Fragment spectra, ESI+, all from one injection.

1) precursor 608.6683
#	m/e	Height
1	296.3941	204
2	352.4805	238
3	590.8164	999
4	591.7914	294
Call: Likely inorganic or metal-containing ion. This scan alone may not settle the call. (p = 0.78). Observed at 79.3 min.

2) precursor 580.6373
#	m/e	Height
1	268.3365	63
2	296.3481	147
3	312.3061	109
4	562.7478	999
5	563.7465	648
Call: Likely inorganic or metal-containing ion. This scan alone may not settle the call. (p = 0.78). Observed at 79.7 min.

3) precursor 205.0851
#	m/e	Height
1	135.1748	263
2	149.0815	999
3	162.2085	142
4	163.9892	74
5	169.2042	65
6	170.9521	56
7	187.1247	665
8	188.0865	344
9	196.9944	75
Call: Ion formula probably C12H13O3+. This scan alone may not settle the call. Some main peaks are unassigned, so the spectrum may be mixed. Observed at 76.6 min.

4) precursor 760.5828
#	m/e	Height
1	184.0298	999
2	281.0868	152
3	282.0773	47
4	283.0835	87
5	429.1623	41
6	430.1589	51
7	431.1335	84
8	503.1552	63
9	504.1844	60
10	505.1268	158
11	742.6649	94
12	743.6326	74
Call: Tentatively the lipid PC 34:1 (C42H82NO8P, [M+H]+). (p = 0.60). Observed at 83.2 min.

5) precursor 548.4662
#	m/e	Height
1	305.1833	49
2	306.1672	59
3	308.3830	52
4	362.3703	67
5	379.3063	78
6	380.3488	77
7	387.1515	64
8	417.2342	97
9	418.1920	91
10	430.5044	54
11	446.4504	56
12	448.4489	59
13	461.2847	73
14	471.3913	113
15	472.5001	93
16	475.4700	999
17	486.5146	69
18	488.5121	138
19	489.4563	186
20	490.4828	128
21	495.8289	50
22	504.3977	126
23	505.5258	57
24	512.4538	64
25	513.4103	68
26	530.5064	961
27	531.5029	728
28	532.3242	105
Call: Ion formula probably C34H62NO4+. This scan alone may not settle the call. Some main peaks are unassigned, so the spectrum may be mixed. Observed at 83.5 min.

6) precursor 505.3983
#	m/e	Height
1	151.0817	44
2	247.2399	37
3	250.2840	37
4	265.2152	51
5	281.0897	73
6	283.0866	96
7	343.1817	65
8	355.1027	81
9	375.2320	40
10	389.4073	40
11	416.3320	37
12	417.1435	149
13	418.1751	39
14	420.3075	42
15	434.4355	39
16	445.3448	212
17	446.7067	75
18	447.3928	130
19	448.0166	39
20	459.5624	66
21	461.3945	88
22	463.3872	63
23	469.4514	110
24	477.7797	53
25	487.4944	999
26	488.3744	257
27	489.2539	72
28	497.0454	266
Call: Ion formula probably C30H53N2O4+. Some main peaks are unassigned, so the spectrum may be mixed. Observed at 82.1 min.

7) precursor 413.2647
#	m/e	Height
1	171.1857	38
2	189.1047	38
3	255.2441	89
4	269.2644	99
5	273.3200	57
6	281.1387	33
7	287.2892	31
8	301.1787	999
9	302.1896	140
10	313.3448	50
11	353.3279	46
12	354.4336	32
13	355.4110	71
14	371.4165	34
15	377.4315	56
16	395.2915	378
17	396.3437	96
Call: Ion formula probably C24H38NaO4+. Class: Phenol esters. (p = 0.68). Observed at 81.9 min.
Annotated peaks: 301.1787: C19H25O3+ loss of C5H13NaO

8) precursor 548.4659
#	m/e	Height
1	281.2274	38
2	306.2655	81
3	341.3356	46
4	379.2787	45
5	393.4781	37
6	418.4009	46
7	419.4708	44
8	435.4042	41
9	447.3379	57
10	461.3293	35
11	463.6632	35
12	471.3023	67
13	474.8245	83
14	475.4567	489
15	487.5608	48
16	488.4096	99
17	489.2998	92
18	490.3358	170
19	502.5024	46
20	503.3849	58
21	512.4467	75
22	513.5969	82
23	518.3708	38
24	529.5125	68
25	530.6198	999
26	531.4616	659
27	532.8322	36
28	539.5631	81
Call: Ion formula probably C34H62NO4+. Observed at 78.2 min.

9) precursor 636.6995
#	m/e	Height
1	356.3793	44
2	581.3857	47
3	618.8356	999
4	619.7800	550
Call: Ion formula probably C43H90NO+. Observed at 83.6 min.

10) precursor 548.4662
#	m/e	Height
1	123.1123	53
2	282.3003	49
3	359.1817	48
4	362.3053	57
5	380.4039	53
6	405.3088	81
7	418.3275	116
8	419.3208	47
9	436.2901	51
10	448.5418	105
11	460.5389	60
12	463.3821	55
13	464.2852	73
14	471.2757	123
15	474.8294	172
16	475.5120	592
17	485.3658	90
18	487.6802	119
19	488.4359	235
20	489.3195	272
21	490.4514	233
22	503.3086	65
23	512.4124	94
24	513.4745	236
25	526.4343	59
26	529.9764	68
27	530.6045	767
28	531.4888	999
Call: Ion formula probably C34H62NO4+. This scan alone may not settle the call. Some main peaks are unassigned, so the spectrum may be mixed. Observed at 80.3 min.

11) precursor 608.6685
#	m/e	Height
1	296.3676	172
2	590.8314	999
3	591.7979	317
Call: Ion formula probably C41H86NO+. Observed at 81.4 min.

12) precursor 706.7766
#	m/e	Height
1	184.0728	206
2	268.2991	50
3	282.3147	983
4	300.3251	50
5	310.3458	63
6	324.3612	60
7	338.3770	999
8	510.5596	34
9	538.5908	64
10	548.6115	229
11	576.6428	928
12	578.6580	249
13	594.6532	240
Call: Ion formula probably C48H100NO+. (p = 0.67). Observed at 76.3 min.
Annotated peaks: 594.6532: C40H84NO+ loss of C8H16; 578.6580: C40H84N+ loss of C8H16O; 576.6428: C40H82N+ loss of C8H18O; 548.6115: C38H78N+ loss of C10H22O; 538.5908: C36H76NO+ loss of C12H24; 338.3770: C23H48N+; 324.3612: C22H46N+; 310.3458: C21H44N+; 300.3251: C19H42NO+; 282.3147: C19H40N+; 268.2991: C18H38N+

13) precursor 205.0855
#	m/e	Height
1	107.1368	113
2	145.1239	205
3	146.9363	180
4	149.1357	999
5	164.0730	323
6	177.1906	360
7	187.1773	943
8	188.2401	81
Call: Ion formula probably C12H13O3+. This scan alone may not settle the call. Some main peaks are unassigned, so the spectrum may be mixed. Observed at 79.7 min.

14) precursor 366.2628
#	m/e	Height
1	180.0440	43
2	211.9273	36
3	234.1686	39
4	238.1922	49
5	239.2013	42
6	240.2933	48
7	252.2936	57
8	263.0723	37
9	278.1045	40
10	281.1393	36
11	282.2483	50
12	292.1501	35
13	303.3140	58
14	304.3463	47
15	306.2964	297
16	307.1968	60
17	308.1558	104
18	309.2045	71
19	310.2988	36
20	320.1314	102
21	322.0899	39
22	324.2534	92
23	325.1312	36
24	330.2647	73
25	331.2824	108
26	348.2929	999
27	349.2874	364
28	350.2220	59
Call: Ion formula probably C21H36NO4+. Some main peaks are unassigned, so the spectrum may be mixed. Observed at 83.0 min.

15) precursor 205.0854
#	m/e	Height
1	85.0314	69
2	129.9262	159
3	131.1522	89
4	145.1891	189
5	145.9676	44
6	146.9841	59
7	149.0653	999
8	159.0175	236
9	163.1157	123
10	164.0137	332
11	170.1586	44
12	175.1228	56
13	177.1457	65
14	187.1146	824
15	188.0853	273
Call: Ion formula probably C12H13O3+. This scan alone may not settle the call. Some main peaks are unassigned, so the spectrum may be mixed. Observed at 84.0 min.

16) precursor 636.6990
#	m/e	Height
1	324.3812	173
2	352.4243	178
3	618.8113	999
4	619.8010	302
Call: Likely inorganic or metal-containing ion. (p = 0.80). Observed at 78.3 min.

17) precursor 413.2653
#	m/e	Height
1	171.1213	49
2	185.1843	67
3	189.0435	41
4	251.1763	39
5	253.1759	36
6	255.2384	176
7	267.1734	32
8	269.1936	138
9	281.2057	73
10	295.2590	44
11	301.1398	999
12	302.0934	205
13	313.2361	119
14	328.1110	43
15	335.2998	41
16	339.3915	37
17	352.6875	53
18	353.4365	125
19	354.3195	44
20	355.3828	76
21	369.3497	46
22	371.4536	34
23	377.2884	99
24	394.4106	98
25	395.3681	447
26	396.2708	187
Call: Ion formula probably C24H38NaO4+. Observed at 79.8 min.

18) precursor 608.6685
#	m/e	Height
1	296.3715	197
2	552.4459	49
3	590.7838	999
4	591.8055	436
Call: Ion formula probably C41H86NO+. Observed at 83.6 min.

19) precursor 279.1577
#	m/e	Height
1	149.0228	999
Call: Tentatively Dibutyl phthalate, CCCCOC(=O)c1ccccc1C(=O)OCCCC or a related isomer (C16H22O4, [M+H]+). Class: Benzene and substituted derivatives. (p = 0.52). Observed at 76.2 min.
Candidates for C16H22O4 [M+H]+, with the chance of each: Dibutyl phthalate, CCCCOC(=O)c1ccccc1C(=O)OCCCC: 0.52; Diisobutyl phthalate, CC(C)COC(=O)c1ccccc1C(=O)OCC(C)C: 0.07; MEHP, CCCCC(CC)COC(=O)c1ccccc1C(=O)O: 0.05; none of these: 0.36
Annotated peaks: 149.0228: C8H5O3+ loss of C8H18O

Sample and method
Species: Homo sapiens
Mass spectrometer: LTQ Orbitrap Velos
Treatment: mock infection (control)
Material: primary lung fibroblasts
Method: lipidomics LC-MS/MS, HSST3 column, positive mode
Time: 24 h
Study: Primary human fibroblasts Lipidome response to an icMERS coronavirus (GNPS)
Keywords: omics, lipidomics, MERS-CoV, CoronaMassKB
